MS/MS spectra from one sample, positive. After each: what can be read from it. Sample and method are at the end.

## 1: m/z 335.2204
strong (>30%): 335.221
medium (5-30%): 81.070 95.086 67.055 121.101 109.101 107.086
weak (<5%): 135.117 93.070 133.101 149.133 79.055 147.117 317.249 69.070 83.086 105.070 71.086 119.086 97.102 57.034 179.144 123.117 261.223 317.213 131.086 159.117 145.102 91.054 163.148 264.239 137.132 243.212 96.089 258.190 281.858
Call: Likely formula C18H32O4 ([M+Na]+, ion C18H32NaO4+). Confidence 0.74. Eluted at 648 s.
Annotated peaks: 335.221 = precursor; 261.223 = C18H29O+ (loss of H3NaO3); 243.212 = C18H27+ (loss of H5NaO4); 179.144 = C12H19O+; 163.148 = C12H19+; 159.117 = C12H15+; 149.133 = C11H17+; 147.117 = C11H15+; 145.102 = C11H13+; 137.132 = C10H17+; 131.086 = C10H11+; 123.117 = C9H15+; 119.086 = C9H11+; 109.101 = C8H13+; 107.086 = C8H11+; 105.070 = C8H9+; 97.102 = C7H13+; 95.086 = C7H11+; 93.070 = C7H9+; 91.054 = C7H7+; 83.086 = C6H11+; 81.070 = C6H9+; 79.055 = C6H7+; 71.086 = C5H11+; 69.070 = C5H9+; 67.055 = C5H7+; 57.034 = C3H5O+

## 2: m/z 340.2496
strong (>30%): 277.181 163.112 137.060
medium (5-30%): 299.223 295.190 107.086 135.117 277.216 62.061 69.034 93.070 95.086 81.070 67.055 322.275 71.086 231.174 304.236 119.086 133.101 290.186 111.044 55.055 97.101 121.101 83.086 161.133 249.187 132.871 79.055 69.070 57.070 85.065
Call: Tentative formulas, best first: C19H34NO4+ (93% of fragment height). Assuming C19H34NO4+: fragment formulas: 299.223 C17H31O4+, 295.190 C17H27O4+, 277.216 C18H29O2+, 277.181 C17H25O3+, 231.174 C16H23O+, 163.112 C11H15O+, 161.133 C12H17+, 137.060 C8H9O2+, 119.086 C9H11+, 111.044 C6H7O2+, 107.086 C8H11+, 97.101 C7H13+, 95.086 C7H11+, 93.070 C7H9+, 85.065 C5H9O+, 83.086 C6H11+, 81.070 C6H9+, 79.055 C6H7+, 71.086 C5H11+, 69.070 C5H9+, 69.034 C4H5O+, 67.055 C5H7+, 57.070 C4H9+, 55.055 C4H7+. Eluted at 649 s.

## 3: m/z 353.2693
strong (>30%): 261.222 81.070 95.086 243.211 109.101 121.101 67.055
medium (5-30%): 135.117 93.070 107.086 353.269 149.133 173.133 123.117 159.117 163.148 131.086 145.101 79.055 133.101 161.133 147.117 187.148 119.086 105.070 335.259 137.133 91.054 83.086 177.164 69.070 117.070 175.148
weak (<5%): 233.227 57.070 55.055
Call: Tentatively the lipid MG 18:3 (C21H36O4, [M+H]+). Confidence 0.57. Eluted at 649 s.
Annotated peaks: 353.269 = precursor; 335.259 = C21H35O3+ (loss of H2O); 261.222 = C18H29O+ (loss of C3H8O3); 243.211 = C18H27+; 233.227 = C17H29+; 187.148 = C14H19+; 177.164 = C13H21+; 175.148 = C13H19+; 173.133 = C13H17+; 163.148 = C12H19+; 161.133 = C12H17+; 159.117 = C12H15+; 149.133 = C11H17+; 147.117 = C11H15+; 145.101 = C11H13+; 137.133 = C10H17+; 131.086 = C10H11+; 123.117 = C9H15+; 119.086 = C9H11+; 117.070 = C9H9+; 109.101 = C8H13+; 107.086 = C8H11+; 105.070 = C8H9+; 95.086 = C7H11+; 93.070 = C7H9+; 91.054 = C7H7+; 83.086 = C6H11+; 81.070 = C6H9+; 79.055 = C6H7+; 69.070 = C5H9+; 67.055 = C5H7+; 57.070 = C4H9+

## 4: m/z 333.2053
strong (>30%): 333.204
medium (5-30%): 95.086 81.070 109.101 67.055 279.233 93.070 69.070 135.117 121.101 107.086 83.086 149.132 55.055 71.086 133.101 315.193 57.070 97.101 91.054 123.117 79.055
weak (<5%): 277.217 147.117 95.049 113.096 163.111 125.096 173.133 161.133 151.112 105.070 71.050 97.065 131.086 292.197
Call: Tentative composition C18H30NaO4+. Confidence 0.56. Eluted at 651 s.
Annotated peaks: 333.204 = precursor; 315.193 = C18H28NaO3+ (loss of H2O); 173.133 = C13H17+; 163.111 = C11H15O+; 161.133 = C12H17+; 151.112 = C10H15O+; 149.132 = C11H17+; 147.117 = C11H15+; 131.086 = C10H11+; 125.096 = C8H13O+; 123.117 = C9H15+; 113.096 = C7H13O+; 109.101 = C8H13+; 107.086 = C8H11+; 105.070 = C8H9+; 97.101 = C7H13+; 97.065 = C6H9O+; 95.086 = C7H11+; 95.049 = C6H7O+; 93.070 = C7H9+; 91.054 = C7H7+; 83.086 = C6H11+; 81.070 = C6H9+; 79.055 = C6H7+; 71.086 = C5H11+; 71.050 = C4H7O+; 69.070 = C5H9+; 67.055 = C5H7+; 57.070 = C4H9+; 55.055 = C4H7+

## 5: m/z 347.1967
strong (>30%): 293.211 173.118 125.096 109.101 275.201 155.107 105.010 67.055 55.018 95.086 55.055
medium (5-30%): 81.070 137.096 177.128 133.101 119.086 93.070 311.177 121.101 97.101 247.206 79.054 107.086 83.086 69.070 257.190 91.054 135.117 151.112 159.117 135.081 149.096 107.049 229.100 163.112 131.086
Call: Low-mass fragments fit 173.118 C9H17O3+, 163.112 C11H15O+, 159.117 C12H15+, 155.107 C9H15O2+, 151.112 C10H15O+, 149.096 C10H13O+, 137.096 C9H13O+, 135.081 C9H11O+, 131.086 C10H11+, 125.096 C8H13O+, 119.086 C9H11+, 109.101 C8H13+, 107.086 C8H11+, 107.049 C7H7O+, 97.101 C7H13+, 95.086 C7H11+, 93.070 C7H9+, 91.054 C7H7+, 83.086 C6H11+, 81.070 C6H9+, 79.054 C6H7+, 69.070 C5H9+, 67.055 C5H7+, 55.055 C4H7+, 55.018 C3H3O+. Possible markers: 91.054 (benzyl or tropylium). Eluted at 653 s.

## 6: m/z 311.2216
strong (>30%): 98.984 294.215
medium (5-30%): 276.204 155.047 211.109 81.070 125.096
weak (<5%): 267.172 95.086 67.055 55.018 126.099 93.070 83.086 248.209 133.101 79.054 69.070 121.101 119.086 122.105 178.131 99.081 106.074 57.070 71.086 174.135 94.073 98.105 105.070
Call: Ion formula C18H31O4+; adduct and structure open. This scan alone may not settle the call. Much of the strong signal is not assigned to this ion. Eluted at 653 s.

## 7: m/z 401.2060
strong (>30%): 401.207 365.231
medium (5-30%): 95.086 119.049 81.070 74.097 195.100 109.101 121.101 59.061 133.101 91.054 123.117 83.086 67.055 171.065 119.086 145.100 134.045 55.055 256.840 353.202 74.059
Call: Losses from the precursor: CH4S to 353.202. Low-mass fragments fit 123.117 C9H15+, 119.086 C9H11+, 109.101 C8H13+, 95.086 C7H11+, 91.054 C7H7+, 83.086 C6H11+, 81.070 C6H9+, 74.097 C4H12N+, 67.055 C5H7+, 59.061 C2H7N2+, 55.055 C4H7+. Possible markers: 91.054 (benzyl or tropylium). Eluted at 654 s.

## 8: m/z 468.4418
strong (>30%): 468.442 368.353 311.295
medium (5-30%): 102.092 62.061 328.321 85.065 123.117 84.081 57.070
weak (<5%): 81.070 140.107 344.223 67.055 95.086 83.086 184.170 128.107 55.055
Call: Likely CCCCCCCCCCCCCCCCCC(=O)OCCN1C(C)(C)CC(O)CC1(C)C or a close isomer (C29H57NO3, [M+H]+). Class: Fatty Acyls. Confidence 0.71. Eluted at 655 s.
Annotated peaks: 468.442 = precursor; 368.353 = C23H46NO2+; 328.321 = C20H42NO2+; 311.295 = C20H39O2+; 140.107 = C8H14NO+; 123.117 = C9H15+; 102.092 = C5H12NO+; 85.065 = C5H9O+; 84.081 = C5H10N+; 81.070 = C6H9+; 62.061 = C2H8NO+; 57.070 = C4H9+
Candidates for C29H57NO3 [M+H]+, with the chance of each: CCCCCCCCCCCCCCCCCC(=O)OCCN1C(C)(C)CC(O)CC1(C)C, p=71%; other, p=29%

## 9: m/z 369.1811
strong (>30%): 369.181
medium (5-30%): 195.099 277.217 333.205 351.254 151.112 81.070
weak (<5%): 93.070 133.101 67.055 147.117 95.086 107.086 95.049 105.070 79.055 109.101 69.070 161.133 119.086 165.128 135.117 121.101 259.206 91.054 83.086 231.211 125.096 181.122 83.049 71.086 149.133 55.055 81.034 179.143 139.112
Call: Losses from the precursor: HCl to 333.205. Low-mass fragments fit 165.128 C11H17O+, 161.133 C12H17+, 151.112 C10H15O+, 149.133 C11H17+, 147.117 C11H15+, 139.112 C9H15O+, 125.096 C8H13O+, 119.086 C9H11+, 109.101 C8H13+, 107.086 C8H11+, 105.070 C8H9+, 95.086 C7H11+, 95.049 C6H7O+, 93.070 C7H9+, 91.054 C7H7+, 83.086 C6H11+, 83.049 C5H7O+, 81.070 C6H9+, 81.034 C5H5O+, 79.055 C6H7+, 71.086 C5H11+, 69.070 C5H9+, 67.055 C5H7+, 55.055 C4H7+. Eluted at 655 s.

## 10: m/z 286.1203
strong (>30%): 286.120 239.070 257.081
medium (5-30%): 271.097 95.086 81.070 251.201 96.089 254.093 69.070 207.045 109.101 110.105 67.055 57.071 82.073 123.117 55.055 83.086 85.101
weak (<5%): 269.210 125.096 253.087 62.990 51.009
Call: Tentative formulas, best first: C13H21NO4P+ (74% of fragment height). Losses from the precursor: CH4O to 254.093. Low-mass fragments fit 123.117 C9H15+, 109.101 C8H13+, 95.086 C7H11+, 85.101 C6H13+, 83.086 C6H11+, 81.070 C6H9+, 69.070 C5H9+, 67.055 C5H7+, 57.071 C4H9+, 55.055 C4H7+. Eluted at 655 s.

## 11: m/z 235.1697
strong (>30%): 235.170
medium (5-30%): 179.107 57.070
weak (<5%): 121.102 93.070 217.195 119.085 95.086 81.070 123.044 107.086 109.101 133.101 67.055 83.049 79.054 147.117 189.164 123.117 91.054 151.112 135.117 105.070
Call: [M+H]+ of C15H22O2, probably 3,5-Ditert-butyl-4-hydroxybenzaldehyde, CC(C)(C)c1cc(C=O)cc(C(C)(C)C)c1O. Confidence 0.84. Eluted at 662 s.
Annotated peaks: 235.170 = precursor; 179.107 = C11H15O2+ from *c1cc(C=O)cc(C(C)(C)C)c1O; 123.044 = C7H7O2+; 119.085 = C9H11+; 109.101 = C8H13+; 107.086 = C8H11+; 95.086 = C7H11+; 93.070 = C7H9+; 81.070 = C6H9+; 67.055 = C5H7+; 57.070 = C4H9+ from *C(C)(C)C
Candidates for C15H22O2 [M+H]+, with the chance of each: 3,5-Ditert-butyl-4-hydroxybenzaldehyde, CC(C)(C)c1cc(C=O)cc(C(C)(C)C)c1O, p=84%; 3,5-Di-tert-butylsalicylaldehyde, CC(C)(C)c1cc(C=O)c(O)c(C(C)(C)C)c1, p=6%; other, p=10%

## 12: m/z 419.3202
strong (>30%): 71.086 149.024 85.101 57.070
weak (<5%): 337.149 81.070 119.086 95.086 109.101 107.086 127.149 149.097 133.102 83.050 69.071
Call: Tentative formulas, best first: C23H47O4S+ (86% of fragment height). Low-mass fragments fit 85.101 C6H13+, 71.086 C5H11+, 57.070 C4H9+. Eluted at 663 s.

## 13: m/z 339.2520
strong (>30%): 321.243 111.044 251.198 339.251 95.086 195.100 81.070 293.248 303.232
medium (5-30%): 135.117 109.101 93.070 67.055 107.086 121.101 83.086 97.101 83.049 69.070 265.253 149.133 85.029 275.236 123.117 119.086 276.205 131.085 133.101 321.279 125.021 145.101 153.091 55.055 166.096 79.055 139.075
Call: Losses from the precursor: 2 H2O to 303.232, CH2O2 + H2O to 275.236. Low-mass fragments fit 149.133 C11H17+, 131.085 C10H11+, 123.117 C9H15+, 119.086 C9H11+, 111.044 C6H7O2+, 109.101 C8H13+, 107.086 C8H11+, 97.101 C7H13+, 95.086 C7H11+, 93.070 C7H9+, 85.029 C4H5O2+, 83.086 C6H11+, 83.049 C5H7O+, 81.070 C6H9+, 79.055 C6H7+, 69.070 C5H9+, 67.055 C5H7+, 55.055 C4H7+. Eluted at 663 s.

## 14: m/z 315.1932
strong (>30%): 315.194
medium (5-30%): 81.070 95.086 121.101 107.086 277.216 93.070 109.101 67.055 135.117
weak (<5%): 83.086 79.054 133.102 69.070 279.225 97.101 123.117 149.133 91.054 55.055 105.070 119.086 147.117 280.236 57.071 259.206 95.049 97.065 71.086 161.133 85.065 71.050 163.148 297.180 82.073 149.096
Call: Likely formula C18H28O3 ([M+Na]+, ion C18H28NaO3+). Confidence 0.76. Eluted at 664 s.
Annotated peaks: 315.194 = precursor; 163.148 = C12H19+; 161.133 = C12H17+; 149.133 = C11H17+; 149.096 = C10H13O+; 147.117 = C11H15+; 123.117 = C9H15+; 119.086 = C9H11+; 109.101 = C8H13+; 107.086 = C8H11+; 105.070 = C8H9+; 97.101 = C7H13+; 97.065 = C6H9O+; 95.086 = C7H11+; 95.049 = C6H7O+; 93.070 = C7H9+; 91.054 = C7H7+; 85.065 = C5H9O+; 83.086 = C6H11+; 81.070 = C6H9+; 79.054 = C6H7+; 71.086 = C5H11+; 71.050 = C4H7O+; 69.070 = C5H9+; 67.055 = C5H7+; 57.071 = C4H9+; 55.055 = C4H7+

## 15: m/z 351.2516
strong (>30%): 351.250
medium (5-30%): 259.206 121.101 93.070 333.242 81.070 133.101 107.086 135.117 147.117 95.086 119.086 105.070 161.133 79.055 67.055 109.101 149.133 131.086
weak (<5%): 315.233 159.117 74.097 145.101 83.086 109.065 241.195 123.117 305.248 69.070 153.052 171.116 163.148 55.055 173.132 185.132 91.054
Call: Losses from the precursor: H2O to 333.242. Low-mass fragments fit 173.132 C13H17+, 161.133 C12H17+, 159.117 C12H15+, 149.133 C11H17+, 147.117 C11H15+, 145.101 C11H13+, 131.086 C10H11+, 123.117 C9H15+, 119.086 C9H11+, 109.101 C8H13+, 107.086 C8H11+, 105.070 C8H9+, 95.086 C7H11+, 93.070 C7H9+, 91.054 C7H7+, 83.086 C6H11+, 81.070 C6H9+, 79.055 C6H7+, 74.097 C4H12N+, 69.070 C5H9+, 67.055 C5H7+, 55.055 C4H7+. Possible markers: 91.054 (benzyl or tropylium). Eluted at 665 s.

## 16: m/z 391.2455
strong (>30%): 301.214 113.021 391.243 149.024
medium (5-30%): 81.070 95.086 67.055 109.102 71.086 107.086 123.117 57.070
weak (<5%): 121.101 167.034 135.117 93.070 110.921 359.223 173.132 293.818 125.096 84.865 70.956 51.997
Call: Tentative formulas, best first: C21H36NaO5+ (91% of fragment height). Low-mass fragments fit 123.117 C9H15+, 109.102 C8H13+, 107.086 C8H11+, 95.086 C7H11+, 81.070 C6H9+, 71.086 C5H11+, 67.055 C5H7+, 57.070 C4H9+. Eluted at 665 s.

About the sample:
Instrument: Q Exactive
Sample metadata: method: reverse phase C18, positive ESI, Q Exactive; extract: methanol-water 1:1; material: Pickles
Data set: Burger ingredients common human diet
